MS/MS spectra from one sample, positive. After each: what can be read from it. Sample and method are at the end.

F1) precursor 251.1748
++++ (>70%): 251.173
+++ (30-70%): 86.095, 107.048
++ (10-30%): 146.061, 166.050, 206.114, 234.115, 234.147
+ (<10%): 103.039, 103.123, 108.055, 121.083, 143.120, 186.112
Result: Likely formula C14H22N2O2 ([M+H]+, ion C14H23N2O2+). Retention time: 2.3 min.

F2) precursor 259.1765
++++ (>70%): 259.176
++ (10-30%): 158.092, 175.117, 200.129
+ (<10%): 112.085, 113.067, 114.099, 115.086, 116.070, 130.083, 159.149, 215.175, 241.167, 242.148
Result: Likely formula C11H22N4O3 ([M+H]+, ion C11H23N4O3+). Retention time: 2.2 min.

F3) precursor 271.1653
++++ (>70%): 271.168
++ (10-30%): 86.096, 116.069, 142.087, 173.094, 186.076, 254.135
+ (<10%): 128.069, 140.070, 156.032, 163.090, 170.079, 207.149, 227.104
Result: Losses from the precursor: CH2O2 + H2O to 207.149. By mass alone: 86.096 C5H12N+. Retention time: 2.1 min.

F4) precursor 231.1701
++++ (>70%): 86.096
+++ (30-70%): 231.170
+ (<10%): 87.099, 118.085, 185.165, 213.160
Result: [M+H]+ of C11H22N2O3; a weak lead is H-Ile-Val-OH, CCC(C)C(N)C(=O)NC(C(=O)O)C(C)C or something close to it. Estimated probability 0.52. Retention time: 2.2 min.
Possible structures for C11H22N2O3 [M+H]+ (probability): H-Ile-Val-OH, CCC(C)C(N)C(=O)NC(C(=O)O)C(C)C (0.52) | Leucylvaline, CC(C)CC(N)C(=O)NC(C(=O)O)C(C)C (0.06) | something else (0.42)
Peak formulas, by exact mass: 86.096 C5H12N+ | 231.170 precursor

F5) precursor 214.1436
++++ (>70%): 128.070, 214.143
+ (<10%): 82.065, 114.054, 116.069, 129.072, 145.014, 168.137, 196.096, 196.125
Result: Likely formula C11H19NO3 ([M+H]+, ion C11H20NO3+). Class: Carboxylic acids and derivatives. Estimated probability 0.87. Retention time: 2.1 min.
Possible structures for C11H19NO3 [M+H]+ (probability): CCCC(=O)CC1CCCC(C(=O)O)N1 (in silico) (0.12) | something else (0.88)
Peak formulas, by exact mass: 82.065 C5H8N+ | 116.069 C5H10NO2+ loss of C6H10O | 128.070 C6H10NO2+ loss of C5H10O | 168.137 C10H18NO+ loss of CH2O2 | 214.143 precursor

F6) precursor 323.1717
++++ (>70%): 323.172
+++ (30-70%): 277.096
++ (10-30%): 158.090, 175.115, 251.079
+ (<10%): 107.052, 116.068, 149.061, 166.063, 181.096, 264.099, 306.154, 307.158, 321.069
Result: Tentative composition C15H23N4O4+. A better scan would help confirm this. Retention time: 2.3 min.

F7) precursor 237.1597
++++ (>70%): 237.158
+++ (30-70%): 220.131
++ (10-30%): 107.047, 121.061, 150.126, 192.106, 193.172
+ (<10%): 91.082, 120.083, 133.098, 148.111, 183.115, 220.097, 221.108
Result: Tentative composition C13H21N2O2+. Retention time: 2.2 min.

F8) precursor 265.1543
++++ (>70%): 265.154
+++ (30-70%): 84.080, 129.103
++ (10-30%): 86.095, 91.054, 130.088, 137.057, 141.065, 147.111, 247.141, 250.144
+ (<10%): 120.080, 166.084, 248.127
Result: Likely formula C14H20N2O3 ([M+H]+, ion C14H21N2O3+). Retention time: 2.3 min.

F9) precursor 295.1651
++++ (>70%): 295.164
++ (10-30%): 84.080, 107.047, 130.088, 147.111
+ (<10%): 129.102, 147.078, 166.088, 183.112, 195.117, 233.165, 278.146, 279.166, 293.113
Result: Likely formula C15H22N2O4 ([M+H]+, ion C15H23N2O4+). Retention time: 2.1 min.

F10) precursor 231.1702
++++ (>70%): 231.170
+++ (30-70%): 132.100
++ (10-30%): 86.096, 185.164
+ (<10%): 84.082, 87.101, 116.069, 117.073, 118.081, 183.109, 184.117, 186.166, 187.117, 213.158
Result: Likely formula C11H22N2O3 ([M+H]+, ion C11H23N2O3+). Class: Carboxylic acids and derivatives. A better scan would help confirm this. Estimated probability 0.93. Retention time: 2.2 min.
Possible structures for C11H22N2O3 [M+H]+ (probability): CCCCNCC(=O)NC(C(=O)O)C(C)C (0.30) | Leucylvaline, CC(C)CC(N)C(=O)NC(C(=O)O)C(C)C (0.11) | H-Ile-Val-OH, CCC(C)C(N)C(=O)NC(C(=O)O)C(C)C (0.06) | Valylleucine, CC(C)CC(NC(=O)C(N)C(C)C)C(=O)O (0.04) | something else (0.49)
Peak formulas, by exact mass: 86.096 C5H12N+ | 116.069 C5H10NO2+ | 185.164 C10H21N2O+ loss of CH2O2 | 213.158 C11H21N2O2+ loss of H2O | 231.170 precursor

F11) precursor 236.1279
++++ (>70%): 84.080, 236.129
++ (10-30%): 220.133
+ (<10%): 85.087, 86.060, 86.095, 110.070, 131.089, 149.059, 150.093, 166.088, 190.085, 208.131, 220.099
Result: Likely formula C13H17NO3 ([M+H]+, ion C13H18NO3+). Estimated probability 0.71. Retention time: 2.3 min.
Peak formulas, by exact mass: 84.080 C5H10N+ | 86.060 C4H8NO+ | 149.059 C9H9O2+ loss of C4H9NO | 190.085 C11H12NO2+ loss of C2H6O | 236.129 precursor

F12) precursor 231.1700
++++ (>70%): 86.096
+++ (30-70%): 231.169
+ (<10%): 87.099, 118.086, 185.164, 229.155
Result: [M+H]+ of C11H22N2O3; a weak lead is H-Ile-Val-OH, CCC(C)C(N)C(=O)NC(C(=O)O)C(C)C or something close to it. Class: Carboxylic acids and derivatives. Estimated probability 0.51. Retention time: 2.2 min.
Possible structures for C11H22N2O3 [M+H]+ (probability): H-Ile-Val-OH, CCC(C)C(N)C(=O)NC(C(=O)O)C(C)C (0.51) | Leucylvaline, CC(C)CC(N)C(=O)NC(C(=O)O)C(C)C (0.06) | something else (0.43)
Peak formulas, by exact mass: 86.096 C5H12N+ | 118.086 C5H12NO2+ | 185.164 C10H21N2O+ loss of CH2O2 | 231.169 precursor

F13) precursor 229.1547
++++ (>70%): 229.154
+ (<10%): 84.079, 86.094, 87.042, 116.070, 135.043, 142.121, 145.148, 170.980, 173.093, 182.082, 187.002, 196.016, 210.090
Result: The ion is C11H21N2O3+. A better scan would help confirm this. Retention time: 2.1 min.

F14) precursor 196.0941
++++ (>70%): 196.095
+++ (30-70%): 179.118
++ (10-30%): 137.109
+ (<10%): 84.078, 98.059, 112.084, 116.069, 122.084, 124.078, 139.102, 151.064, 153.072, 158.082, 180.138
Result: Tentative composition C8H15NNaO3+. A better scan would help confirm this. Retention time: 2.3 min.

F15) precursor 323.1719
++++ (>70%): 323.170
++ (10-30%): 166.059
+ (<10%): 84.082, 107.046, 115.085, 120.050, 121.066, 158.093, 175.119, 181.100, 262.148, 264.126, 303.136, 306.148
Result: Tentative composition C15H23N4O4+. A better scan would help confirm this. Retention time: 2.3 min.

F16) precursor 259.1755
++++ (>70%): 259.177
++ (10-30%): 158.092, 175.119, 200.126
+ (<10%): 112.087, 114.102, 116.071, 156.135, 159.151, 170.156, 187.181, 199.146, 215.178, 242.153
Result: Likely formula C11H22N4O3 ([M+H]+, ion C11H23N4O3+). Retention time: 2.2 min.

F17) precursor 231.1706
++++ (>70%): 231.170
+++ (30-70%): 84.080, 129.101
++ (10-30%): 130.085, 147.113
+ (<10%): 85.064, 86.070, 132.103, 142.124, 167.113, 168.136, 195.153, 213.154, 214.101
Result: [M+H]+ of C11H22N2O3; a weak lead is ValylIsoleucine, CCC(C)C(NC(=O)C(N)C(C)C)C(=O)O or something close to it. Class: Carboxylic acids and derivatives. A better scan would help confirm this. Estimated probability 0.69. Retention time: 2.1 min.
Peak formulas, by exact mass: 84.080 C5H10N+ | 85.064 C5H9O+ | 129.101 C6H13N2O+ | 130.085 C6H12NO2+ | 147.113 C6H15N2O2+ loss of C5H8O | 231.170 precursor

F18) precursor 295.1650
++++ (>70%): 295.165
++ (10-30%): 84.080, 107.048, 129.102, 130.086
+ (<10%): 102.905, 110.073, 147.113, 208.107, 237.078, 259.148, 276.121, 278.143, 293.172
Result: Likely formula C15H22N2O4 ([M+H]+, ion C15H23N2O4+). Class: Carboxylic acids and derivatives. Estimated probability 0.84. Retention time: 2.1 min.
Possible structures for C15H22N2O4 [M+H]+ (probability): NCCCCC(NC(=O)CCc1ccc(O)cc1)C(=O)O (in silico) (0.13) | NC(CCCCNC(=O)CCc1ccc(O)cc1)C(=O)O (in silico) (0.05) | something else (0.82)
Peak formulas, by exact mass: 84.080 C5H10N+ | 107.048 C7H7O+ | 129.102 C6H13N2O+ | 130.086 C6H12NO2+ | 147.113 C6H15N2O2+ | 295.165 precursor

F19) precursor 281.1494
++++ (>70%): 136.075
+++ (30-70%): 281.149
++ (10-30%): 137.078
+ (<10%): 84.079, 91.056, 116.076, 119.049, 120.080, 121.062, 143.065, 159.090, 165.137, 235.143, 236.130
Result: [M+H]+ of C14H20N2O4; a weak lead is Tyrosyl-Valine, CC(C)C(NC(=O)C(N)Cc1ccc(O)cc1)C(=O)O or something close to it. Class: Carboxylic acids and derivatives. Estimated probability 0.58. Retention time: 2.1 min.
Possible structures for C14H20N2O4 [M+H]+ (probability): Tyrosyl-Valine, CC(C)C(NC(=O)C(N)Cc1ccc(O)cc1)C(=O)O (0.22) | something else (0.78)
Peak formulas, by exact mass: 119.049 C8H7O+ | 136.075 C8H10NO+ | 235.143 C13H19N2O2+ loss of CH2O2 | 281.149 precursor

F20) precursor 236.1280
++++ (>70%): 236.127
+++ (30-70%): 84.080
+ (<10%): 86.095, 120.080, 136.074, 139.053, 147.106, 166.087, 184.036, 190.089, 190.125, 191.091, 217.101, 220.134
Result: Likely formula C13H17NO3 ([M+H]+, ion C13H18NO3+). Estimated probability 0.73. Retention time: 2.3 min.
Peak formulas, by exact mass: 84.080 C5H10N+ | 120.080 C8H10N+ | 236.127 precursor

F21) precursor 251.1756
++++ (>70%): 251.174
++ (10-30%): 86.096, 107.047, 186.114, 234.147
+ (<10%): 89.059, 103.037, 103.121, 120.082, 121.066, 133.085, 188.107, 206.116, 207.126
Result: Tentative composition C14H23N2O2+. Retention time: 2.3 min.

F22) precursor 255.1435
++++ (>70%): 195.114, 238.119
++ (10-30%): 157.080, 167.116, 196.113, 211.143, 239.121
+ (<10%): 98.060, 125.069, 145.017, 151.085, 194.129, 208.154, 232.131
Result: Tentative composition C11H19N4O3+. A better scan would help confirm this. Retention time: 2.1 min.

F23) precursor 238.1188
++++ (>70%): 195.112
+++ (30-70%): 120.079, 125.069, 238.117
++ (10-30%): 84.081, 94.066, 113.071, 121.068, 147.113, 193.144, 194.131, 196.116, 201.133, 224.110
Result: Losses from the precursor: HNCO to 195.112. By mass alone: 113.071 C5H9N2O+, 94.066 C6H8N+, 84.081 C5H10N+. Retention time: 2.1 min.

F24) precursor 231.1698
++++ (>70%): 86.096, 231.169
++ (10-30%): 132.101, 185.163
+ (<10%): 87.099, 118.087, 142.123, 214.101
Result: [M+H]+ of C11H22N2O3; a weak lead is H-Ile-Val-OH, CCC(C)C(N)C(=O)NC(C(=O)O)C(C)C or something close to it. Class: Carboxylic acids and derivatives. Estimated probability 0.55. Retention time: 2.2 min.
Possible structures for C11H22N2O3 [M+H]+ (probability): H-Ile-Val-OH, CCC(C)C(N)C(=O)NC(C(=O)O)C(C)C (0.50) | Leucylvaline, CC(C)CC(N)C(=O)NC(C(=O)O)C(C)C (0.06) | something else (0.44)
Peak formulas, by exact mass: 86.096 C5H12N+ | 132.101 C6H14NO2+ loss of C5H9NO | 185.163 C10H21N2O+ loss of CH2O2 | 231.169 precursor

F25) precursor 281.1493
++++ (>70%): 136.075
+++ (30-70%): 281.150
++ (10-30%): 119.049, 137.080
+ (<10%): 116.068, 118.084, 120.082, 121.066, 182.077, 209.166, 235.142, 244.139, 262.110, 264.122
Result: [M+H]+ of C14H20N2O4; a weak lead is Tyrosyl-Valine, CC(C)C(NC(=O)C(N)Cc1ccc(O)cc1)C(=O)O or something close to it. Class: Carboxylic acids and derivatives. Estimated probability 0.65. Retention time: 2.1 min.
Possible structures for C14H20N2O4 [M+H]+ (probability): Tyrosyl-Valine, CC(C)C(NC(=O)C(N)Cc1ccc(O)cc1)C(=O)O (0.32) | CCCC(NC(=O)C(N)Cc1ccc(O)cc1)C(=O)O (in silico) (0.03) | something else (0.65)
Peak formulas, by exact mass: 119.049 C8H7O+ | 136.075 C8H10NO+ | 235.142 C13H19N2O2+ loss of CH2O2 | 264.122 C14H18NO4+ loss of NH3 | 281.150 precursor

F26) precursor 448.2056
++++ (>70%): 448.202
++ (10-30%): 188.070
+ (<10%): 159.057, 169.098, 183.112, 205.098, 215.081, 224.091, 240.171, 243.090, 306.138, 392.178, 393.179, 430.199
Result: Formula candidates: C23H28F2N3O4+ 0.15; C20H31N3NaO7+ 0.13. Retention time: 2.3 min.

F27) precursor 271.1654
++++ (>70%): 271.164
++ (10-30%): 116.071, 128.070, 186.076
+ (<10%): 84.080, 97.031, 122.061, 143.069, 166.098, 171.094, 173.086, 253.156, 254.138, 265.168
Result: Tentative composition C13H23N2O4+. Retention time: 2.1 min.

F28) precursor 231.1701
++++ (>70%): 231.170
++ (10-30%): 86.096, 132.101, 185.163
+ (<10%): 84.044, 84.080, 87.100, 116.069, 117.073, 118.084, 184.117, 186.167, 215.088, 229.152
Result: [M+H]+ of C11H22N2O3; a weak lead is ValylIsoleucine, CCC(C)C(NC(=O)C(N)C(C)C)C(=O)O or something close to it. Class: Carboxylic acids and derivatives. Estimated probability 0.50. Retention time: 2.3 min.
Possible structures for C11H22N2O3 [M+H]+ (probability): Valylleucine, CC(C)CC(NC(=O)C(N)C(C)C)C(=O)O (0.07) | ValylIsoleucine, CCC(C)C(NC(=O)C(N)C(C)C)C(=O)O (0.07) | Leucylvaline, CC(C)CC(N)C(=O)NC(C(=O)O)C(C)C (0.05) | CCCCNCC(=O)NC(C(=O)O)C(C)C (0.03) | 2-(5-aminopentanoylamino)-4-methylpentanoic acid, CC(C)CC(NC(=O)CCCCN)C(=O)O (0.03) | something else (0.75)
Peak formulas, by exact mass: 84.044 C4H6NO+ | 84.080 C5H10N+ | 86.096 C5H12N+ | 116.069 C5H10NO2+ | 132.101 C6H14NO2+ loss of C5H9NO | 185.163 C10H21N2O+ loss of CH2O2 | 231.170 precursor

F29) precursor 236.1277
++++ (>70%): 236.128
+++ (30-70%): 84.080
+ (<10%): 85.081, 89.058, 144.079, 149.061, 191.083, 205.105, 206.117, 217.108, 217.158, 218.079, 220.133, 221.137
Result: Tentative composition C13H18NO3+. Estimated probability 0.83. Retention time: 2.3 min.
Peak formulas, by exact mass: 84.080 C5H10N+ | 206.117 C12H16NO2+ loss of CH2O | 236.128 precursor

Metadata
Organism or sample type: Homo sapiens
MS platform: maXis
Study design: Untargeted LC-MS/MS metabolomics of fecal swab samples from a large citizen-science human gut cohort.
Material: feces
Extract: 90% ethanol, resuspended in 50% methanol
Clinical group: unhealthy (not otherwise specified)
Dataset: AmericanGut3K dataset
Keywords: Fecal
